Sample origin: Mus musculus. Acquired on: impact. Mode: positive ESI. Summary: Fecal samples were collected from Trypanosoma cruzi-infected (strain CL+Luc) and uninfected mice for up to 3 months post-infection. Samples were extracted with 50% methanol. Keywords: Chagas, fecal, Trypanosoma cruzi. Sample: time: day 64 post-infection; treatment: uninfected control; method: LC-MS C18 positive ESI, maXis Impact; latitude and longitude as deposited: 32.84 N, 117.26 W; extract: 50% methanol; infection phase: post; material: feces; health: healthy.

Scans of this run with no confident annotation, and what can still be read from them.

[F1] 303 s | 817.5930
159.1212 5
161.1361 3
319.2444 2
337.2549 12 C24H33O+
338.2581 3
343.2670 2
353.2498 2
355.2657 100 C24H35O2+
356.2688 26
357.2721 3
373.2761 64 C24H37O3+
374.2792 17
391.2870 4 C24H39O4+
Result: Ion formula probably C48H81O10+. This scan alone may not settle the call.
Possible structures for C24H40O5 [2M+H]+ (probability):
  0.30 Muricholic acid, CC(CCC(=O)O)C1CCC2C3C(O)C(O)C4CC(O)CCC4(C)C3CCC12C
  0.06 CC(CCC(=O)O)C1CCC2C3C(O)CC4CC(O)CCC4(C)C3C(O)CC12C
  0.64 other

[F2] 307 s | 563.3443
85.0337 5
121.1041 10
123.1209 8
126.0268 22
135.1215 7
144.1067 7
156.0815 8 C11H10N+
159.1204 9 C9H19S+
253.1987 9
277.2192 17
295.2466 7
361.2413 8 C19H37O4S+
379.2482 6
383.2983 6
393.2834 7
411.2918 80
412.2951 16
413.3085 19 C24H45O3S+
429.3018 33 C22H41N2O6+
430.3027 8
431.3157 9
437.3367 8
438.3237 65
439.3258 17
469.2924 8 C24H41N2O7+
561.3099 9
561.3386 12
563.3376 100 C27H51N2O8S+ (precursor)
Result: Ion formula probably C27H51N2O8S+. This scan alone may not settle the call.

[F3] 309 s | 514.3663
103.0801 16
117.0949 6
131.0746 100
132.0772 8
149.1015 3
162.1164 7
175.1368 5
189.1157 6
310.1829 5
382.1988 2
447.2949 15 C23H43O8+
464.2862 2
Result: Ion formula probably C24H52NO10+. This scan alone may not settle the call.

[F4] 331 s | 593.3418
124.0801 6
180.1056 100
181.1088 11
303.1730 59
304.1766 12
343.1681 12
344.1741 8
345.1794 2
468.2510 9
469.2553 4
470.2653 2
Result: Composition C33H45N4O6+; not identified further.

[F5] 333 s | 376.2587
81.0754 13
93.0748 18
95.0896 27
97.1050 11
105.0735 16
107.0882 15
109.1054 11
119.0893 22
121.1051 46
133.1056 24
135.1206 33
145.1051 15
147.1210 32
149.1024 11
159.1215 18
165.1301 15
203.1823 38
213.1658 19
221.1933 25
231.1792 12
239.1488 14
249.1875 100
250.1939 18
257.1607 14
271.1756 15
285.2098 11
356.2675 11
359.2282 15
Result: Ion formula probably C21H34N3O3+. This scan alone may not settle the call. Some main peaks are unassigned, so the spectrum may be mixed.

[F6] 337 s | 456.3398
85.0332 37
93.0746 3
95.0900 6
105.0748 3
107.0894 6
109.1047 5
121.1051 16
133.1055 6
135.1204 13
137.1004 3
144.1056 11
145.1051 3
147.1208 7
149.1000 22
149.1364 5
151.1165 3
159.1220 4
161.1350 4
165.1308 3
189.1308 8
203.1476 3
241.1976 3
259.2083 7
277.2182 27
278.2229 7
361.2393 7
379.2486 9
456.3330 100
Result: Ion formula probably C25H46NO6+.

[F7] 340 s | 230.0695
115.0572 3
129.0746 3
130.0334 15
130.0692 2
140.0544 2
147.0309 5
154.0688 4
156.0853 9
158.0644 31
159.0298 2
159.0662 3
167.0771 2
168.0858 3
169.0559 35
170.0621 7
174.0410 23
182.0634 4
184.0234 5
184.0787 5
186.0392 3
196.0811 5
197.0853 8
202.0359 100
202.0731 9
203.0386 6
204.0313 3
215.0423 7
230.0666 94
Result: Candidate ion formulas, none certain: C10H16NOS2+ (78% of fragment height).

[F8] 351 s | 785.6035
135.1215 3
147.1202 2
149.1364 2
161.1364 2
195.1402 2
215.1822 3
247.1717 3
261.1882 2
293.2507 3
309.2602 25 C23H33+
310.2636 6
321.2592 2
337.2544 10 C24H33O+
338.2564 3
339.2699 15 C24H35O+
340.2756 5
355.2652 46 C24H35O2+
356.2683 14
357.2808 100 C24H37O2+
358.2835 27
359.2865 4
373.2757 63 C24H37O3+
374.2792 19
375.2898 10 C24H39O3+
391.2862 35 C24H39O4+
392.2902 10
393.2915 2
398.2419 2
Result: Ion formula probably C48H81O8+.

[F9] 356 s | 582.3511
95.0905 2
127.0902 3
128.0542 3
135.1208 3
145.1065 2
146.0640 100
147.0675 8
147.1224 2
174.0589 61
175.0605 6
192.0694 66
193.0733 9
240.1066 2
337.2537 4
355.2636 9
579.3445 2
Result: Ion formula probably C34H48NO7+. This scan alone may not settle the call. Some main peaks are unassigned, so the spectrum may be mixed.

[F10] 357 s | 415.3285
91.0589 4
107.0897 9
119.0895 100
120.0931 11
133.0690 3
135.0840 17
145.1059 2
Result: Candidate ion formulas, none certain: C24H47O3S+ (78% of fragment height).

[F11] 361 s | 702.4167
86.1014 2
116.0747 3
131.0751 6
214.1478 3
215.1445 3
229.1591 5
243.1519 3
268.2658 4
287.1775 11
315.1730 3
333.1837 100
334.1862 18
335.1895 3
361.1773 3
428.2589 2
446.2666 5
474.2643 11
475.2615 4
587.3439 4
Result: Candidate ion formulas, none certain: C39H61NO8P+ (97% of fragment height).

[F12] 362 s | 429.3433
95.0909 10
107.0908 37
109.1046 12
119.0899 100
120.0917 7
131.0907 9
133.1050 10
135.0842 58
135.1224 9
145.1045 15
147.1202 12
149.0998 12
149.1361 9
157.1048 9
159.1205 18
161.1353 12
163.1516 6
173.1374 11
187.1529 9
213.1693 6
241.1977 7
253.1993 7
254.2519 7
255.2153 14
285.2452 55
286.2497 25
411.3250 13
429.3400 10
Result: Candidate ion formulas, none certain: C25H49O3S+ (74% of fragment height).

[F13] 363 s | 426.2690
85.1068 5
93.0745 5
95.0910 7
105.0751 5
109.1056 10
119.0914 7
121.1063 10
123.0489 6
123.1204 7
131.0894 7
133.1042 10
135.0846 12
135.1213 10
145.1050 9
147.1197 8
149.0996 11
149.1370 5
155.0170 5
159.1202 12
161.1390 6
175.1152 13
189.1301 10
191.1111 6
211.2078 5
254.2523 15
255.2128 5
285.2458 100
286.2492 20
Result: Ion formula probably C26H36NO4+. This scan alone may not settle the call.

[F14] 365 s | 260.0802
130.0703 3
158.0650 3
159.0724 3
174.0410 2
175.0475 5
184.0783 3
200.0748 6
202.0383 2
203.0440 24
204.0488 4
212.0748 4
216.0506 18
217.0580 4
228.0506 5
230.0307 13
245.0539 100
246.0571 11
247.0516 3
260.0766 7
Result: Candidate ion formulas, none certain: C11H18NO2S2+ (80% of fragment height).

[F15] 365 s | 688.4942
103.0802 13
117.0955 10
131.0746 100
132.0781 9
175.1373 8
189.1154 10
233.1799 2
247.1573 7 C12H23O5+
305.1998 4
621.4193 5 C32H61O11+
671.4613 3
688.4855 5 C33H70NO13+ (precursor)
Result: Ion formula probably C33H70NO13+. This scan alone may not settle the call.

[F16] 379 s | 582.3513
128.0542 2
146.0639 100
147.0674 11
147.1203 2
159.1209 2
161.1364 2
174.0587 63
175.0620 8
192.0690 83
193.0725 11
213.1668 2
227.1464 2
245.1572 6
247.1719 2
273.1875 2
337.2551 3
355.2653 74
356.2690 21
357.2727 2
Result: Ion formula probably C30H50N3O6S+. The selected precursor is its M+2 isotope peak.

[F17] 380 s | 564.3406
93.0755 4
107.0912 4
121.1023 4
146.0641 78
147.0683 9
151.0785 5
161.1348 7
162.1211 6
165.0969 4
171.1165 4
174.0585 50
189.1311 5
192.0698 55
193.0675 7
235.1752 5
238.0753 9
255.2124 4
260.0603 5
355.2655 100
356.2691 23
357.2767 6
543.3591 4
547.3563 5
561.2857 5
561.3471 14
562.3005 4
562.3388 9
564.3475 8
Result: Ion formula probably C34H46NO6+. This scan alone may not settle the call. Some main peaks are unassigned, so the spectrum may be mixed.

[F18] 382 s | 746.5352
103.0800 11
117.0953 10
131.0745 100
132.0779 6
175.1370 7
189.1159 11
233.1794 2
247.1569 6 C12H23O5+
305.1997 3
679.4623 6 C35H67O12+
746.5275 6 C36H76NO14+ (precursor)
Result: Ion formula probably C36H76NO14+.

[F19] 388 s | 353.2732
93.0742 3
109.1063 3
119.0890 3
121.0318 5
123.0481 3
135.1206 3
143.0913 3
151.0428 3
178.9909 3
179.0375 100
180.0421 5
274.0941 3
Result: Ion formula probably C21H37O4+. This scan alone may not settle the call. Some main peaks are unassigned, so the spectrum may be mixed.
